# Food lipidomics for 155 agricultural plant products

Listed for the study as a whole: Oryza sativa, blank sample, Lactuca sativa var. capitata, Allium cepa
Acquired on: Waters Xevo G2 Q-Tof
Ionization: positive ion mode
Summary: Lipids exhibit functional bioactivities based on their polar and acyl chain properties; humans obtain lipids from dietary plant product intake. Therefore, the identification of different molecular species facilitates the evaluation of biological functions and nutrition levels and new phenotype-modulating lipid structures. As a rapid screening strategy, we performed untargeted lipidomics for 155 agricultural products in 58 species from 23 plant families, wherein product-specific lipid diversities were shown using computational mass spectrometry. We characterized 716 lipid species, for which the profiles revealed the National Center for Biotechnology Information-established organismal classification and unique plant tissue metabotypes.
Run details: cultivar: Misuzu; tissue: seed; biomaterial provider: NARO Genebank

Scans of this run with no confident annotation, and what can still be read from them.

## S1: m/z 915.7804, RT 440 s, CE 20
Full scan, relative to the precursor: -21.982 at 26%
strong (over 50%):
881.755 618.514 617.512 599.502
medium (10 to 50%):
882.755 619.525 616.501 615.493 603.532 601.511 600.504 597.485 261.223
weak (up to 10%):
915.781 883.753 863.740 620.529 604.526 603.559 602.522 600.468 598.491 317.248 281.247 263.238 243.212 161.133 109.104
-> The ion is C57H104NO7+. Likely class: Glycerolipids. The selected precursor is its M+1 isotope peak.

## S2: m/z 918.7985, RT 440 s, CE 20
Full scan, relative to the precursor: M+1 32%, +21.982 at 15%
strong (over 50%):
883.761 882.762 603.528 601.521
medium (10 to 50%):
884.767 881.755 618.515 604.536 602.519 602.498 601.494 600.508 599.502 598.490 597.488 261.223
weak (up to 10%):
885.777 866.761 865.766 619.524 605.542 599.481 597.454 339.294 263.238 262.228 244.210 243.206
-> The ion is C57H106NO7+. Likely class: Glycerolipids. The selected precursor is its M+2 isotope peak.

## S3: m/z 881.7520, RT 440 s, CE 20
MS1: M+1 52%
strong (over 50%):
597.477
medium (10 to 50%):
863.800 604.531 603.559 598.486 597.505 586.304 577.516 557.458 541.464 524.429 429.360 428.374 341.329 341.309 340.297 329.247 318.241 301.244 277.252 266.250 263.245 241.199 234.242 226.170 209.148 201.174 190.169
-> Ion formula probably C57H101O6+. This scan alone may not settle the call.

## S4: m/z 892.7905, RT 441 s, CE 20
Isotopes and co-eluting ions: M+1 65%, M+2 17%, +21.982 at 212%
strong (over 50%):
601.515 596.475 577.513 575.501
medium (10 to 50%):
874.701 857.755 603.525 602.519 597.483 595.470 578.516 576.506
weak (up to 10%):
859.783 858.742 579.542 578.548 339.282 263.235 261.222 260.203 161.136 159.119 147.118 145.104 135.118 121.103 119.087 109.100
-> Ion formula probably C55H106NO7+. This scan alone may not settle the call. Much of the strong signal is not assigned to this ion.

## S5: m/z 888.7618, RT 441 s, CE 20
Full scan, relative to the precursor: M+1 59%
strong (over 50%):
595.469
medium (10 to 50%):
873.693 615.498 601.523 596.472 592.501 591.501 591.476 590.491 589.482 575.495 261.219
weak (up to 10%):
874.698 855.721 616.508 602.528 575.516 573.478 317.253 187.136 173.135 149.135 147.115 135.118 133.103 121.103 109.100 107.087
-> The ion is C55H102NO7+. This scan alone may not settle the call. Much of the strong signal is not assigned to this ion.

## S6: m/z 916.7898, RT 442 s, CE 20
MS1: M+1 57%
strong (over 50%):
601.515
medium (10 to 50%):
883.772 882.758 [C56H100NO6+ loss of CH6O] 881.755 [C57H101O6+ loss of H2O + NH3] 619.526 [C39H71O5+] 618.513 [C38H68NO5+] 617.512 [C39H69O5+] 616.501 615.499 [C39H67O5+] 604.529 [C38H70NO4+] 603.532 [C39H71O4+] 602.516 600.507 599.501 [C39H67O4+] 597.481 263.239 [C18H31O+] 261.221 [C18H29O+]
weak (up to 10%):
884.765 883.727 620.523 [C38H70NO5+] 618.556 598.500 341.296 339.288 [C21H39O3+] 337.268 259.199 243.213 [C18H27+] 109.103
-> The ion is C57H106NO7+. Likely class: Glycerolipids.

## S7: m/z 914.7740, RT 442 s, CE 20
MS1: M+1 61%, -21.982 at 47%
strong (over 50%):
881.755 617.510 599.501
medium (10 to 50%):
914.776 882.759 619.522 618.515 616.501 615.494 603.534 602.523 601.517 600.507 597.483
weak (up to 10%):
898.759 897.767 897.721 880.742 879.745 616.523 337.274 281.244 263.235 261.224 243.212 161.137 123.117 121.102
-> The ion is C57H104NO7+.

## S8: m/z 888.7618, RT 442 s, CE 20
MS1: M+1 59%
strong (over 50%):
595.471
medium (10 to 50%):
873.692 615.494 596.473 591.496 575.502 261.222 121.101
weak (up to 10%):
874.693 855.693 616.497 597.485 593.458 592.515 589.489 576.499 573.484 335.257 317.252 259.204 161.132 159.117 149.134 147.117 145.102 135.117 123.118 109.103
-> The ion is C55H102NO7+. This scan alone may not settle the call. Much of the strong signal is not assigned to this ion.

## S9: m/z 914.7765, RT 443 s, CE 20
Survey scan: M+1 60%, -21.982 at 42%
strong (over 50%):
617.510 599.502 [C39H67O4+]
medium (10 to 50%):
898.744 897.746 882.753 881.751 880.741 [C56H98NO6+ loss of CH6O] 879.735 619.523 618.515 616.496 [C38H66NO5+] 615.496 [C39H67O5+] 602.516 [C38H68NO4+] 601.519 [C39H69O4+] 600.506 597.497 263.236 [C18H31O+]
weak (up to 10%):
914.772 [C57H104NO7+ (precursor)] 898.784 881.705 597.466 491.377 475.382 337.267 279.220 261.221 [C18H29O+] 121.105 109.096
-> The ion is C57H104NO7+. Likely class: Glycerolipids.

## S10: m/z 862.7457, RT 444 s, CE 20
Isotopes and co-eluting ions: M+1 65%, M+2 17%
strong (over 50%):
589.482 [C37H65O5+]
medium (10 to 50%):
828.718 827.711 [C53H95O6+ loss of H2O + NH3] 590.488 571.479 552.512 552.484 551.515 551.488 277.221 277.212 259.208 [C18H27O+] 259.190 [C14H27O4+]
weak (up to 10%):
827.516 591.495 [C37H67O5+] 572.479 551.402 532.460 [C30H62NO6+] 531.451 315.216 [C17H31O5+] 278.222 260.204 241.198 239.229 135.121 123.122 119.085 [C9H11+] 109.096
-> Ion formula probably C53H100NO7+.

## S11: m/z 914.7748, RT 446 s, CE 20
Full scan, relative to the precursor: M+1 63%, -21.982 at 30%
strong (over 50%):
617.510 615.496 [C39H67O5+] 601.515 [C39H69O4+] 599.501 [C39H67O4+]
medium (10 to 50%):
914.773 [C57H104NO7+ (precursor)] 898.751 [C56H100NO7+ loss of CH4] 897.747 880.741 [C56H98NO6+ loss of CH6O] 879.743 [C57H99O6+ loss of H2O + NH3] 619.524 618.517 616.500 603.532 [C39H71O4+] 602.521 600.503 337.274 [C21H37O3+] 263.236 [C18H31O+] 261.220 [C18H29O+]
weak (up to 10%):
881.757 620.533 597.496 597.470 [C35H65O7+] 491.373 [C30H51O5+] 339.288 [C21H39O3+] 279.232 [C18H31O2+] 147.118 [C11H15+] 123.118 [C9H15+] 109.103
-> The ion is C57H104NO7+. Likely class: Glycerolipids.

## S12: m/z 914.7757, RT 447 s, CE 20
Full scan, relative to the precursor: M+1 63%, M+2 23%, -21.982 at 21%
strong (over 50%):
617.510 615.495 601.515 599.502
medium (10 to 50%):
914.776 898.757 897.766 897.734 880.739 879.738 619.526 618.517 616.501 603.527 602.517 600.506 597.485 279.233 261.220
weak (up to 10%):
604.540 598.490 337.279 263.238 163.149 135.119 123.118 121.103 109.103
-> The ion is C57H104NO7+.

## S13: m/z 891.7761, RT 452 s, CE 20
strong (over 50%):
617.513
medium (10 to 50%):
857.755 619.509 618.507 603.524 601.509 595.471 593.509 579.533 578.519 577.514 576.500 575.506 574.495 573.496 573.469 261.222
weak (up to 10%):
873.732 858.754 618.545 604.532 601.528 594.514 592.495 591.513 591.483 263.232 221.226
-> Ion formula probably C55H104NO7+. Likely class: Glycerolipids. The selected precursor is its M+1 isotope peak.

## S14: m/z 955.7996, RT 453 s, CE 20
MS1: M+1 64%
strong (over 50%):
955.810 [C59H107N2O7+ (precursor)] 617.501
medium (10 to 50%):
898.748 [C56H100NO7+ loss of C3H7N] 896.748 873.758 [C55H101O7+ loss of C4H6N2] 674.562 659.566 [C42H75O5+] 657.548 [C42H73O5+] 655.576 [C42H75N2O3+] 641.540 559.862 483.439 [C30H59O4+] 389.999 335.242 [C17H35O6+] 317.275
-> Ion formula probably C59H107N2O7+. This ion alone may not settle the call.

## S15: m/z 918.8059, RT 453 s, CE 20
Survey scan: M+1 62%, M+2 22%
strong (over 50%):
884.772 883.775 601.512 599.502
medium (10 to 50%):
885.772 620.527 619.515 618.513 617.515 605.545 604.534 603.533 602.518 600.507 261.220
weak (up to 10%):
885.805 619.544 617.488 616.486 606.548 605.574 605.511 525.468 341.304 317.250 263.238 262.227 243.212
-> Ion formula probably C57H106NO7+. The selected precursor is its M+2 isotope peak.
